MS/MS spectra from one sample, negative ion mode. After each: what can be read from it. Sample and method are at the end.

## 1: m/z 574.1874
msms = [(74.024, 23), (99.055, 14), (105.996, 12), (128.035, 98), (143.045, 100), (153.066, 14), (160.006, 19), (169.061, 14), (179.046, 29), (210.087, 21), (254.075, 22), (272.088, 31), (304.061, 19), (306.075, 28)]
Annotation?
Fragments with one fitting formula: 153.066 C7H9N2O2-, 143.045 C5H7N2O3-, 128.035 C5H6NO3-, 99.055 C4H7N2O-, 74.024 C2H4NO2-. Commonly read as 74.024 (glycinate), though other structures fit. Formula: undetermined. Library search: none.

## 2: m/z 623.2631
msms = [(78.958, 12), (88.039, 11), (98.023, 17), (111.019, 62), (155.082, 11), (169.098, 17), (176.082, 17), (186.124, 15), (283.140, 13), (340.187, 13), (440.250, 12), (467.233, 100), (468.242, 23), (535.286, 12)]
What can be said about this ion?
Fragments with one fitting formula: 155.082 C7H11N2O2-, 111.019 C4H3N2O2-, 98.023 C4H4NO2-, 88.039 C3H6NO2-. Formula: undetermined. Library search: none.

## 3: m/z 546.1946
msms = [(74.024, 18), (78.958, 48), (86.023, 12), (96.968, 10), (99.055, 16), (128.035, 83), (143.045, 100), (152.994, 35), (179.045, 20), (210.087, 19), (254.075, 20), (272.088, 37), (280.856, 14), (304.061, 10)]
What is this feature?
Fragments with one fitting formula: 143.045 C5H7N2O3-, 128.035 C5H6NO3-, 99.055 C4H7N2O-, 86.023 C3H4NO2-, 74.024 C2H4NO2-. Commonly read as 74.024 (glycinate), though other structures fit. Formula: undetermined. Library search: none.

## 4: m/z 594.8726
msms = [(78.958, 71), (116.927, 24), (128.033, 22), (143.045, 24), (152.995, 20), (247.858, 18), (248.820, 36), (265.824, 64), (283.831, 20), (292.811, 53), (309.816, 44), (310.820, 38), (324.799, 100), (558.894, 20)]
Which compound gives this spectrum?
Likely inorganic or metal-containing ion.

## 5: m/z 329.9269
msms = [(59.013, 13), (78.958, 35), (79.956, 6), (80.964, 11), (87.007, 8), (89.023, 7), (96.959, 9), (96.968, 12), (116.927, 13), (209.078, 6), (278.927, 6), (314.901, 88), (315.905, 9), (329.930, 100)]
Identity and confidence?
Fragments with one fitting formula: 89.023 C3H5O3-, 87.007 C3H3O3-, 59.013 C2H3O2-. Formula: undetermined. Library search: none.

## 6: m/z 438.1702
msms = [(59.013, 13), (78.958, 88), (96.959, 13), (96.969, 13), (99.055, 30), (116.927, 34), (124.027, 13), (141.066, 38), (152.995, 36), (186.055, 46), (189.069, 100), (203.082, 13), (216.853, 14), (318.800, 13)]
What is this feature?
Best ion formula, uncertain: C20H28N3O6S-.
Peak assignments: m/z 59.013 C2H3O2-; m/z 96.959 HO4S-; m/z 99.055 C4H7N2O-; m/z 124.027 C5H4N2O2-•; m/z 141.066 C6H9N2O2-; m/z 186.055 C11H8NO2-
Candidates for C20H29N3O6S [M-H]-, with the chance of each: CSCCC(NC(C)=O)C(=O)NC(Cc1ccccc1)C(=O)NC(C(=O)O)C(C)O (in silico): 11%; something else: 89%

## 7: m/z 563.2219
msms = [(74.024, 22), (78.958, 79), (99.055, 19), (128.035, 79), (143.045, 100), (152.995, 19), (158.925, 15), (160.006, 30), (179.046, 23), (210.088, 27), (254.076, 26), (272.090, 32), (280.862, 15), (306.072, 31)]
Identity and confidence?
Fragments with one fitting formula: 143.045 C5H7N2O3-, 128.035 C5H6NO3-, 99.055 C4H7N2O-, 74.024 C2H4NO2-. Commonly read as 74.024 (glycinate), though other structures fit. Formula: undetermined. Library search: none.

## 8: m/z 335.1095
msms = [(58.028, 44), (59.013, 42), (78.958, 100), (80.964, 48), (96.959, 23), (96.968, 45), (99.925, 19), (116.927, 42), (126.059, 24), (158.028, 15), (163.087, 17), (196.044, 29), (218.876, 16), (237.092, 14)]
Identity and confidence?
Fragments with one fitting formula: 59.013 C2H3O2-. Formula: undetermined. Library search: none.

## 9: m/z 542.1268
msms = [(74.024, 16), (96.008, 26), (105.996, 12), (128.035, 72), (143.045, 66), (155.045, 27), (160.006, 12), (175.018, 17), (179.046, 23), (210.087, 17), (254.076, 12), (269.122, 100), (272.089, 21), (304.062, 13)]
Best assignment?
Fragments with one fitting formula: 155.045 C6H7N2O3-, 143.045 C5H7N2O3-, 128.035 C5H6NO3-, 96.008 C4H2NO2-, 74.024 C2H4NO2-. Commonly read as 74.024 (glycinate), though other structures fit. Formula: undetermined. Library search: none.

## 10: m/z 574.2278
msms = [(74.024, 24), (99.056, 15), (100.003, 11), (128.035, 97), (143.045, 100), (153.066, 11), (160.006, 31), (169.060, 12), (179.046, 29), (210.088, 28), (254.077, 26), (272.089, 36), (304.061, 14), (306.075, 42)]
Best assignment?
Fragments with one fitting formula: 169.060 C7H9N2O3-, 153.066 C7H9N2O2-, 143.045 C5H7N2O3-, 128.035 C5H6NO3-, 100.003 C3H2NO3-, 99.056 C4H7N2O-, 74.024 C2H4NO2-. Commonly read as 74.024 (glycinate), though other structures fit. Formula: undetermined. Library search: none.

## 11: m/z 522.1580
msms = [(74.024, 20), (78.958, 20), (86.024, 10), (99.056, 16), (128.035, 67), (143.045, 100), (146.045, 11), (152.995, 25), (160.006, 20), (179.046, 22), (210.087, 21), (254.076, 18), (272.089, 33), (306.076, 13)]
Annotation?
Fragments with one fitting formula: 143.045 C5H7N2O3-, 128.035 C5H6NO3-, 99.056 C4H7N2O-, 86.024 C3H4NO2-, 74.024 C2H4NO2-. Commonly read as 74.024 (glycinate), though other structures fit. Formula: undetermined. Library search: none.

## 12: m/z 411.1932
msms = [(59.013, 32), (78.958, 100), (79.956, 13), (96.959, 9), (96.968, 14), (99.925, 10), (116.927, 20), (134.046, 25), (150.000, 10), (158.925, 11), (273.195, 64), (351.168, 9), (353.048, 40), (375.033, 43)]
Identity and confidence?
Best ion formula, uncertain: C21H32O6P-. Much of the strong signal is not assigned to this ion.

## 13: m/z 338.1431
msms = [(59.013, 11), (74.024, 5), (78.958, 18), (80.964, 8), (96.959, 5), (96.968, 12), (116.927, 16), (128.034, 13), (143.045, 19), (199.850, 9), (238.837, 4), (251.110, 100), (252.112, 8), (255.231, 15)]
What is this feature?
Fragments with one fitting formula: 143.045 C5H7N2O3-, 128.034 C5H6NO3-. Formula: undetermined. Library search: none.

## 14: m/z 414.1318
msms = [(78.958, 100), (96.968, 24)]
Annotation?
Ranked ion formulas (unconfirmed): C18H25NO8P-, score 0.52. The first would be C18H26NO8P as [M-H]-. If C18H25NO8P-: peaks explained: 96.968 H2O4P-, 78.958 O3P-. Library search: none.

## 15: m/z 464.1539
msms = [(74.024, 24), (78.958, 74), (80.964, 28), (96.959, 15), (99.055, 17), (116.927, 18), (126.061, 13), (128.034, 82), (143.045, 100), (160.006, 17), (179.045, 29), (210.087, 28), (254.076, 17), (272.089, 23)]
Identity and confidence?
Fragments with one fitting formula: 143.045 C5H7N2O3-, 128.034 C5H6NO3-, 99.055 C4H7N2O-, 74.024 C2H4NO2-. Commonly read as 74.024 (glycinate), though other structures fit. Formula: undetermined. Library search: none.

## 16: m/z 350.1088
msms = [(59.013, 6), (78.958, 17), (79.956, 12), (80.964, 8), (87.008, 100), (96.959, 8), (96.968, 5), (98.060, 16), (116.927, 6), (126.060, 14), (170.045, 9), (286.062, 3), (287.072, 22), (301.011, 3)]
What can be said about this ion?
Fragments with one fitting formula: 87.008 C3H3O3-, 59.013 C2H3O2-. Ranked ion formulas (unconfirmed): C14H24NO5S2-, score 0.10. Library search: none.

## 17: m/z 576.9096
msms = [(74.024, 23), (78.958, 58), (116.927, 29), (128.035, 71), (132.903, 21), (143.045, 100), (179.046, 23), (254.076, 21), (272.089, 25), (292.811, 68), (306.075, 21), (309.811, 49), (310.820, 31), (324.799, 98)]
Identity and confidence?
Fragments with one fitting formula: 143.045 C5H7N2O3-, 128.035 C5H6NO3-, 74.024 C2H4NO2-. Commonly read as 74.024 (glycinate), though other structures fit. Formula: undetermined. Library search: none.

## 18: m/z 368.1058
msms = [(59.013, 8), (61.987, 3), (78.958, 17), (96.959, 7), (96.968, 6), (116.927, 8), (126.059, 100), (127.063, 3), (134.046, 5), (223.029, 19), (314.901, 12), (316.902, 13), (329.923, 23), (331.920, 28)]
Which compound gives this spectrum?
Fragments with one fitting formula: 59.013 C2H3O2-. Ranked ion formulas (unconfirmed): C20H19NO4P-, score 0.26. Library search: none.

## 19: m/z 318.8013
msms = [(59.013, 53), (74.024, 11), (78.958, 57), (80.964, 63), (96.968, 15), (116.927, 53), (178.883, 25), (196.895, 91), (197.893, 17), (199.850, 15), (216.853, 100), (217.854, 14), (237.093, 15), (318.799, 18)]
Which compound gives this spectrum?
Likely inorganic or metal-containing ion.

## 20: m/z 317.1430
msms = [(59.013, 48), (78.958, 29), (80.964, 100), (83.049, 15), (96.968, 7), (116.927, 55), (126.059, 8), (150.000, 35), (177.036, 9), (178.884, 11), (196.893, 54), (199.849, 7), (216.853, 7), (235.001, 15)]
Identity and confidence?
Fragments with one fitting formula: 83.049 C5H7O-, 59.013 C2H3O2-. Formula: undetermined. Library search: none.

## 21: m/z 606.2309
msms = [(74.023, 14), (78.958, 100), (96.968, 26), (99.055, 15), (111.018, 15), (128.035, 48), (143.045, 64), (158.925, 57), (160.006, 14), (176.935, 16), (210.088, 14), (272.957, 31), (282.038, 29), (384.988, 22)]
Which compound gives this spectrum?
Fragments with one fitting formula: 143.045 C5H7N2O3-, 128.035 C5H6NO3-, 99.055 C4H7N2O-. Formula: undetermined. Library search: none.

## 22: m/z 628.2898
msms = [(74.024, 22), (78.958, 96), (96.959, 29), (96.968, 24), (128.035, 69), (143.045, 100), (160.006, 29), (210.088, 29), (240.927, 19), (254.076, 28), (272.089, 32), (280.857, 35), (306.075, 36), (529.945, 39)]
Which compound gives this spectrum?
Fragments with one fitting formula: 143.045 C5H7N2O3-, 128.035 C5H6NO3-, 74.024 C2H4NO2-. Commonly read as 74.024 (glycinate), though other structures fit. Formula: undetermined. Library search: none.

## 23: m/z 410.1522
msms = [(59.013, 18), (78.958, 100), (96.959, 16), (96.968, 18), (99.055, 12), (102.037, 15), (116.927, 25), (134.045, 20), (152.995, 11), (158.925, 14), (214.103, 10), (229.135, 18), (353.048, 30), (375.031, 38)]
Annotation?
Fragments with one fitting formula: 99.055 C4H7N2O-. Formula: undetermined. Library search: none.

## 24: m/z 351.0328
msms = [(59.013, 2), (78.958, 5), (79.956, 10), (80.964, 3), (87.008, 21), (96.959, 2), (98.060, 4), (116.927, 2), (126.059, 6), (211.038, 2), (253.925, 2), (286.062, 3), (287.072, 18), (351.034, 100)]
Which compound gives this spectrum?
Fragments with one fitting formula: 87.008 C3H3O3-, 59.013 C2H3O2-. Formula: undetermined. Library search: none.

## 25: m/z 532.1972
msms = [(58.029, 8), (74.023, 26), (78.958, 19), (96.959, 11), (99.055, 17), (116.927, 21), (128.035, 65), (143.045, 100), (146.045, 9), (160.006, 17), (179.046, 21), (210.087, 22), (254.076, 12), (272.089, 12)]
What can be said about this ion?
Fragments with one fitting formula: 146.045 C5H8NO4-, 143.045 C5H7N2O3-, 128.035 C5H6NO3-, 99.055 C4H7N2O-, 74.023 C2H4NO2-. Commonly read as 74.023 (glycinate), though other structures fit. Formula: undetermined. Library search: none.

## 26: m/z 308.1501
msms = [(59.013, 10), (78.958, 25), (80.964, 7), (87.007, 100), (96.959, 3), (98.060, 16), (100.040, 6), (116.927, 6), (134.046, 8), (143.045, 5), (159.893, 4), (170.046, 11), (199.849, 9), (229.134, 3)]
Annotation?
Best ion formula, uncertain: C16H22NO5-.
Peak assignments: m/z 59.013 C2H3O2-; m/z 87.007 C3H3O3-; m/z 98.060 C5H8NO-; m/z 100.040 C4H6NO2-; m/z 134.046 C4H8NO4-; m/z 170.046 C7H8NO4-

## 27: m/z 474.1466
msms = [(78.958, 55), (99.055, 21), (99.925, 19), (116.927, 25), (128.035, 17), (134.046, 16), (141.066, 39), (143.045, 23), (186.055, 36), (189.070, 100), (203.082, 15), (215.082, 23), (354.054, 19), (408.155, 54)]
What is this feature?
Fragments with one fitting formula: 143.045 C5H7N2O3-, 141.066 C6H9N2O2-, 128.035 C5H6NO3-, 99.055 C4H7N2O-. Formula: undetermined. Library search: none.

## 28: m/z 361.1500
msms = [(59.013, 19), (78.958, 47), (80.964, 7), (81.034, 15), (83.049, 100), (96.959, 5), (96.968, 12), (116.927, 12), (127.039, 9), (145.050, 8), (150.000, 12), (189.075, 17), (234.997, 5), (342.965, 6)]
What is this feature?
Ion C16H25O9-, likely [M-H]- of C16H26O9; structure open.
Peak assignments: m/z 59.013 C2H3O2-; m/z 81.034 C5H5O-; m/z 83.049 C5H7O-; m/z 127.039 C6H7O3-; m/z 145.050 C6H9O4-; m/z 189.075 C8H13O5-

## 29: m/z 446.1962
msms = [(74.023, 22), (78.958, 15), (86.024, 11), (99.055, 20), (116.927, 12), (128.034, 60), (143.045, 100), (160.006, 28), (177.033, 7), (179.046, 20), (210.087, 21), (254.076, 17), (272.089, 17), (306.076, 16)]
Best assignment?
Best ion formula, uncertain: C19H32N3O7S-.
Peak assignments: m/z 74.023 C2H4NO2-; m/z 86.024 C3H4NO2-; m/z 99.055 C4H7N2O-; m/z 128.034 C5H6NO3-; m/z 143.045 C5H7N2O3-; m/z 160.006 C5H6NO3S-; m/z 179.046 C8H7N2O3-; m/z 210.087 C9H12N3O3-; m/z 254.076 C10H12N3O5-; m/z 272.089 C7H18N3O6S-; m/z 306.076 C12H18O7S-•

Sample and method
Organism listed for the study: Rattus norvegicus
Instrument: Thermo Q Exactive HF-X Orbitrap
Preparation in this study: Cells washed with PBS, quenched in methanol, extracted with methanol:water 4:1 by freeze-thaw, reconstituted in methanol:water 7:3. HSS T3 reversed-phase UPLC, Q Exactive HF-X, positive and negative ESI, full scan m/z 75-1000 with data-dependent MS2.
Method: negative ion mode, reversed phase HSS T3
Sample: material: Rat H9C2 cell line; chromatography: Reversed phase; ACQUITY UPLC HSS T3 (100 x 2.1mm,1.8um)
Project: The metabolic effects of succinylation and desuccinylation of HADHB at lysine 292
